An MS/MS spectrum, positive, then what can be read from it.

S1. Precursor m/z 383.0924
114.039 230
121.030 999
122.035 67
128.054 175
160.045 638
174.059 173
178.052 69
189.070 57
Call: C16H19N2O7S+; most likely C16H18N2O7S as [M+H]+. No structure assigned. Likely class: Carboxylic acids and derivatives. A better scan would help confirm this. RT = 181 s.
Peaks:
114.039 = C5H8NS+
121.030 = C7H5O2+
128.054 = C6H10NS+
160.045 = C6H10NO2S+
174.059 = C7H12NO2S+
178.052 = C9H8NO3+
Candidates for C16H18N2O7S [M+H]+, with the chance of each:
CC1(C)SC(C(NC(=O)C(=O)c2ccc(O)cc2)C(=O)O)NC1C(=O)O (in silico): 18%
none of these: 82%

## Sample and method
Organism: Homo sapiens
MS platform: impact
Run details: treatment: surgery (ileocolonic resection or colectomy); material: feces; clinical group: Crohn's disease
Title: SEED Grants - IBD Fecal
Repository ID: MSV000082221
